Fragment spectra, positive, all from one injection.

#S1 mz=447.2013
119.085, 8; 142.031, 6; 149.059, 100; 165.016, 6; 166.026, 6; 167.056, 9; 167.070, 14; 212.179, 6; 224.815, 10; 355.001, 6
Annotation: Tentative composition C24H31O8+. tR 5.1 min.
Annotated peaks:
  119.085 = C9H11+
  149.059 = C9H9O2+
  167.056 = C5H11O6+
  167.070 = C9H11O3+

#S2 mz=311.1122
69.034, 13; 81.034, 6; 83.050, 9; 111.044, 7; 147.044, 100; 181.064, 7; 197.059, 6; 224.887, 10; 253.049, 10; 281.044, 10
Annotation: Likely formula C15H18O7 ([M+H]+, ion C15H19O7+). tR 4.5 min.
Annotated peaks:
  69.034 = C4H5O+
  81.034 = C5H5O+
  83.050 = C5H7O+
  111.044 = C6H7O2+
  147.044 = C9H7O2+
  181.064 = C13H9O+
  197.059 = C13H9O2+

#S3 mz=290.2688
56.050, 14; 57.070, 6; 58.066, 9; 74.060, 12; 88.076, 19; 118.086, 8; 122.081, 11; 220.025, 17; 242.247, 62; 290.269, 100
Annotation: Likely formula C16H35NO3 ([M+H]+, ion C16H36NO3+). Likely class: Organonitrogen compounds. tR 4.8 min.
Structure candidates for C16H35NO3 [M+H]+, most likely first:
  N,N-bis(2-hydroxyethyl)dodecan-1-amine oxide, CCCCCCCCCCCC[N+]([O-])(CCO)CCO: 0.49
  none of these: 0.51
Annotated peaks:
  56.050 = C3H6N+
  57.070 = C4H9+
  58.066 = C3H8N+
  74.060 = C3H8NO+
  88.076 = C4H10NO+
  118.086 = C5H12NO2+
  122.081 = C4H12NO3+
  242.247 = C15H32NO+
  290.269 = precursor

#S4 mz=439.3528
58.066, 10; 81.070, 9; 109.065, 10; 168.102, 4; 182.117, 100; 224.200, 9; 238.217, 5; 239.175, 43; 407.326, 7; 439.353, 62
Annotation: Tentative composition C25H47N2O4+. tR 4.6 min.
Annotated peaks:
  58.066 = C3H8N+
  81.070 = C6H9+
  109.065 = C7H9O+
  168.102 = C9H14NO2+
  182.117 = C10H16NO2+
  224.200 = C14H26NO+
  238.217 = C15H28NO+
  239.175 = C13H23N2O2+
  407.326 = C24H43N2O3+
  439.353 = precursor

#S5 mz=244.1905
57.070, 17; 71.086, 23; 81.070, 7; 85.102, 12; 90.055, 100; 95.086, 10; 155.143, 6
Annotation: Likely formula C13H25NO3 ([M+H]+, ion C13H26NO3+). tR 5.0 min.
Structure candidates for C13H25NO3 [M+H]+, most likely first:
  Ala-C10:0, CCCCCCCCCC(=O)NC(C)C(=O)O: 0.24
  none of these: 0.76
Annotated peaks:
  57.070 = C4H9+
  71.086 = C5H11+
  81.070 = C6H9+
  85.102 = C6H13+
  90.055 = C3H8NO2+
  95.086 = C7H11+
  155.143 = C10H19O+

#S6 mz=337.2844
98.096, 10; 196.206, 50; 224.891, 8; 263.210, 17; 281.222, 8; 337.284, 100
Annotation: Tentative composition C20H37N2O2+. tR 4.6 min.
Annotated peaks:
  98.096 = C6H12N+
  196.206 = C13H26N+
  281.222 = C16H29N2O2+
  337.284 = precursor

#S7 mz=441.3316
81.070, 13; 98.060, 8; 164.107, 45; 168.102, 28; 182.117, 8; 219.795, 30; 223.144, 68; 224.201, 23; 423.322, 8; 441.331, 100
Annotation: Tentative composition C24H45N2O5+. tR 4.7 min.
Annotated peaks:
  81.070 = C6H9+
  98.060 = C5H8NO+
  164.107 = C10H14NO+
  168.102 = C9H14NO2+
  223.144 = C12H19N2O2+
  224.201 = C14H26NO+
  423.322 = C24H43N2O4+
  441.331 = precursor

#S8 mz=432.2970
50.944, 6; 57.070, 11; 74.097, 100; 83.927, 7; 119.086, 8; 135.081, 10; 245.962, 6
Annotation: By mass alone: 135.081 C9H11O+, 119.086 C9H11+, 74.097 C4H12N+, 57.070 C4H9+. tR 4.7 min.

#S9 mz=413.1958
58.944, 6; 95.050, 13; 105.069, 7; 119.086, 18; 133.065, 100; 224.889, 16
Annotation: Formula candidates: C24H29O6+ (53% of fragment height). By mass alone: 119.086 C9H11+. tR 4.9 min.

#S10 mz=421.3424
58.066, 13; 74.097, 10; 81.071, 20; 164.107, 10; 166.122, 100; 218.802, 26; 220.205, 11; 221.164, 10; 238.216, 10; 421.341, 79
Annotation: Tentatively CC1(C)CC2(CC(C)(C)N1)OC1(CCCCCCCCCCC1)N(CC1CO1)C2=O or a related isomer (C25H44N2O3, [M+H]+). tR 4.6 min.
Structure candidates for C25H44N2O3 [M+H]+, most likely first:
  CC1(C)CC2(CC(C)(C)N1)OC1(CCCCCCCCCCC1)N(CC1CO1)C2=O: 0.40
  CC1(C)CC2(CN(CC3CO3)C3(CCCCCCCCCCC3)O2)C(=O)C(C)(C)N1: 0.16
  none of these: 0.44
Annotated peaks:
  58.066 = C3H8N+
  74.097 = C4H12N+
  81.071 = C6H9+
  164.107 = C10H14NO+
  166.122 = C10H16NO+
  220.205 = C15H26N+
  221.164 = C13H21N2O+
  238.216 = C15H28NO+
  421.341 = precursor

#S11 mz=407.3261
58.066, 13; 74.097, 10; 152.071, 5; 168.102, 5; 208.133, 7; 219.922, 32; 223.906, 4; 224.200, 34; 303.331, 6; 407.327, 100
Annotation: By mass alone: 152.071 C8H10NO2+, 74.097 C4H12N+, 58.066 C3H8N+. tR 4.7 min.

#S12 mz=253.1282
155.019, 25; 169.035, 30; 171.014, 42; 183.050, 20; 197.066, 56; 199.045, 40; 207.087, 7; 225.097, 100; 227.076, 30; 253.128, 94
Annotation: Mass differences fit C2H4 to 225.097, C4H8 to 197.066. tR 5.1 min.

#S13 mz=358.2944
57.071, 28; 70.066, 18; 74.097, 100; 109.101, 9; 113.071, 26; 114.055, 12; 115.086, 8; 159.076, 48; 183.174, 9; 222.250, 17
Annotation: By mass alone: 115.086 C5H11N2O+, 114.055 C5H8NO2+, 113.071 C5H9N2O+, 109.101 C8H13+, 70.066 C4H8N+. tR 5.0 min.

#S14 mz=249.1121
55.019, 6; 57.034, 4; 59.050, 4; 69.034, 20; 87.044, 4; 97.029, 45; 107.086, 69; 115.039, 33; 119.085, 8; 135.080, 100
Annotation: Tentative composition C14H17O4+. tR 4.4 min.
Annotated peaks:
  55.019 = C3H3O+
  57.034 = C3H5O+
  59.050 = C3H7O+
  69.034 = C4H5O+
  97.029 = C5H5O2+
  107.086 = C8H11+
  115.039 = C5H7O3+
  119.085 = C9H11+
  135.080 = C9H11O+

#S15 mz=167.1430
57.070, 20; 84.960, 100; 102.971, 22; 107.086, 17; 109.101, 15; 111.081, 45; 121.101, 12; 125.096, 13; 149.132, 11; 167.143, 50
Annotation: Likely formula C11H18O ([M+H]+, ion C11H19O+). tR 4.5 min.
Annotated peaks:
  57.070 = C4H9+
  107.086 = C8H11+
  109.101 = C8H13+
  111.081 = C7H11O+
  121.101 = C9H13+
  125.096 = C8H13O+
  149.132 = C11H17+
  167.143 = precursor

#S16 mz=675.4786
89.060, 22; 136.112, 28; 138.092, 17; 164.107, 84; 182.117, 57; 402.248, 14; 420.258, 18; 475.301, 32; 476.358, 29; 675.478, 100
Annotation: Formula candidates: C35H67N2O10+ (77% of fragment height). By mass alone: 164.107 C10H14NO+, 138.092 C8H12NO+, 136.112 C9H14N+, 89.060 C4H9O2+. tR 4.8 min.

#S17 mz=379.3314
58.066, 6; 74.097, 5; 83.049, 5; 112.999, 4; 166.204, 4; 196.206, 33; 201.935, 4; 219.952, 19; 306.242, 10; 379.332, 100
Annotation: By mass alone: 83.049 C5H7O+, 74.097 C4H12N+. tR 5.0 min.

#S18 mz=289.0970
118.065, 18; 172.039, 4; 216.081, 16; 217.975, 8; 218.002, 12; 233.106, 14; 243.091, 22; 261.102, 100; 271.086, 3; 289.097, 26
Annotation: Likely formula C18H12N2O2 ([M+H]+, ion C18H13N2O2+). Likely class: Indoles and derivatives. tR 4.4 min.
Structure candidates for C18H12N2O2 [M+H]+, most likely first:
  2-(3-formyl-1H-indol-2-yl)-1H-indole-3-carbaldehyde, O=Cc1c(-c2[nH]c3ccccc3c2C=O)[nH]c2ccccc12: 0.11
  O=CC(=C1C(=O)Nc2ccccc21)c1c[nH]c2ccccc12 (in silico): 0.08
  1,2-Bis(1H-indol-3-yl)ethane-1,2-dione, O=C(C(=O)c1c[nH]c2ccccc12)c1c[nH]c2ccccc12: 0.04
  none of these: 0.77
Annotated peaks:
  118.065 = C8H8N+
  172.039 = C10H6NO2+
  216.081 = C16H10N+
  243.091 = C17H11N2+
  261.102 = C17H13N2O+
  289.097 = precursor

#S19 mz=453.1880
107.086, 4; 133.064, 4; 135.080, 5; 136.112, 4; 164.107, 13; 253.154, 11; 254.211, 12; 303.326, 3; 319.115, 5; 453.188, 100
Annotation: By mass alone: 164.107 C10H14NO+, 136.112 C9H14N+, 135.080 C9H11O+, 133.064 C9H9O+, 107.086 C8H11+. tR 4.9 min.

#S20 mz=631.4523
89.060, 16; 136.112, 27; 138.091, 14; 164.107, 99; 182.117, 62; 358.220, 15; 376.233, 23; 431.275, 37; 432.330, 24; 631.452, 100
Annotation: By mass alone: 164.107 C10H14NO+, 138.091 C8H12NO+, 136.112 C9H14N+, 89.060 C4H9O2+. tR 4.8 min.

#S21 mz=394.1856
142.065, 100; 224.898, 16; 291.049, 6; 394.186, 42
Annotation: Tentative composition C20H28NO7+. tR 4.7 min.
Annotated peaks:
  142.065 = C10H8N+
  394.186 = precursor

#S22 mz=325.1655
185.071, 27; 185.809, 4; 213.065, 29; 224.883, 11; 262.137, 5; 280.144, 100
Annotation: Likely formula C18H20N4O2 ([M+H]+, ion C18H21N4O2+). tR 4.9 min.
Annotated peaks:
  185.071 = C11H9N2O+
  213.065 = C12H9N2O2+
  280.144 = C17H18N3O+

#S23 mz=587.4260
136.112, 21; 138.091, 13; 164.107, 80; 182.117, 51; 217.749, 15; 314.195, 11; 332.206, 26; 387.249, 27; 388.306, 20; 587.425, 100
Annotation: Formula candidates: C31H59N2O8+ (80% of fragment height). Top candidate: [M+H]+ of C31H58N2O8. If C31H59N2O8+: main product ions: 388.306 C21H42NO5+, 387.249 C19H35N2O6+, 332.206 C16H30NO6+, 314.195 C16H28NO5+, 182.117 C10H16NO2+, 164.107 C10H14NO+, 138.091 C8H12NO+, 136.112 C9H14N+. tR 4.8 min.

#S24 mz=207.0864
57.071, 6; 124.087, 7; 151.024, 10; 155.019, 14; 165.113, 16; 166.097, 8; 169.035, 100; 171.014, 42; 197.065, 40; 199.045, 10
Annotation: Mass differences fit C4H8 to 151.024. tR 5.1 min.

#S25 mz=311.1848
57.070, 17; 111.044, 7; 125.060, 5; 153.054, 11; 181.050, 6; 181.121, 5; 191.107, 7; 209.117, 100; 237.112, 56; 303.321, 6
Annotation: Likely formula C17H26O5 ([M+H]+, ion C17H27O5+). tR 5.0 min.
Annotated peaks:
  57.070 = C4H9+
  111.044 = C6H7O2+
  125.060 = C7H9O2+
  153.054 = C8H9O3+
  181.050 = C9H9O4+
  191.107 = C12H15O2+
  209.117 = C12H17O3+
  237.112 = C13H17O4+

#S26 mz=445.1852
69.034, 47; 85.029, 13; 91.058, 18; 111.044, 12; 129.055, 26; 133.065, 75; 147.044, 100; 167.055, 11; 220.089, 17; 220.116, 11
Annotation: Likely formula C24H28O8 ([M+H]+, ion C24H29O8+). tR 4.7 min.
Annotated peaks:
  69.034 = C4H5O+
  85.029 = C4H5O2+
  111.044 = C6H7O2+
  129.055 = C6H9O3+
  133.065 = C9H9O+
  147.044 = C9H7O2+
  167.055 = C5H11O6+
  220.089 = C16H12O+•

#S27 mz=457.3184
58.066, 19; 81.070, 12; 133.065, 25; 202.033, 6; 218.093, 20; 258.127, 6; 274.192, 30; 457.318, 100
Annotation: Formula candidates: C24H46N2O4P+ (67% of fragment height). By mass alone: 81.070 C6H9+. tR 5.0 min.

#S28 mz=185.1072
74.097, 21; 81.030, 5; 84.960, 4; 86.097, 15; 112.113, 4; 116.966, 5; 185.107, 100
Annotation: Tentative composition C12H13N2+. tR 4.5 min.

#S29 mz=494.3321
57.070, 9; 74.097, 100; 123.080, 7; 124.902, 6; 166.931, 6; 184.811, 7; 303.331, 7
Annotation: Formula candidates: C24H48NO9+ (49% of fragment height). By mass alone: 123.080 C8H11O+, 74.097 C4H12N+. tR 4.6 min.

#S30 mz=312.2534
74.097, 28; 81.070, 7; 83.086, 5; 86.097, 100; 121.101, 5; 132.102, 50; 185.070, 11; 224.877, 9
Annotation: Likely the lipid FA 12:1 amide of leucine (C18H33NO3, [M+H]+). tR 4.8 min.
Annotated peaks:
  74.097 = C4H12N+
  81.070 = C6H9+
  83.086 = C6H11+
  86.097 = C5H12N+
  121.101 = C9H13+
  132.102 = C6H14NO2+

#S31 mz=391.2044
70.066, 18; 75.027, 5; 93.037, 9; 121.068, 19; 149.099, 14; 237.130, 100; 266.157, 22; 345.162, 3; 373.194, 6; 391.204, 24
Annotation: Formula candidates: C21H31N2O3S+ (85% of fragment height). Top candidate: [M+H]+ of C21H30N2O3S. If C21H31N2O3S+: fragment formulas: 373.194 C21H29N2O2S+, 266.157 C15H24NOS+, 237.130 C14H21OS+, 149.099 C7H17OS+, 121.068 C5H13OS+, 93.037 C3H9OS+, 75.027 C3H7S+, 70.066 C4H8N+. tR 4.4 min.

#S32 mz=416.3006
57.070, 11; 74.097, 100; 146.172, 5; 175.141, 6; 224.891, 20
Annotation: Formula candidates: C22H42NO6+ (44% of fragment height). By mass alone: 74.097 C4H12N+. tR 4.5 min.

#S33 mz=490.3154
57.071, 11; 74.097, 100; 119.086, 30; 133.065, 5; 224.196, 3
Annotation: Tentative composition C28H44NO6+. tR 5.1 min.
Structure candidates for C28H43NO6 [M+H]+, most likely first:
  C=C1CCC2C(C)(COC(C)=O)C(OC(C)=O)CCC2(C)C1CC(NCCCC)C1=CCOC1=O: 0.22
  CCN(CC)Cc1ccc(C(C)OC2OC3OC4(C)CCC5C(C)CCC(C2C)C35OO4)cc1O: 0.08
  none of these: 0.70
Annotated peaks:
  57.071 = C4H9+
  74.097 = C4H12N+
  119.086 = C9H11+
  133.065 = C9H9O+

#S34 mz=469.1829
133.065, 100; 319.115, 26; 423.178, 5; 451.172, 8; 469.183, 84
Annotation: Tentative composition C24H30NaO8+. tR 4.5 min.
Annotated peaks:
  133.065 = C9H9O+
  319.115 = C15H20NaO6+
  423.178 = C23H28NaO6+
  451.172 = C24H28NaO7+
  469.183 = precursor

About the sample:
Sample origin: Bacillus subtilis
Mass spectrometer: Q Exactive HF
Preparation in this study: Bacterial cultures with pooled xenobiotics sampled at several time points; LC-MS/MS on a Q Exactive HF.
This injection: method: Q Exactive HF; time: time point 0
Study: 20220524 ChemProp2 Xenobiotic Metabolism Experiment 2
Repository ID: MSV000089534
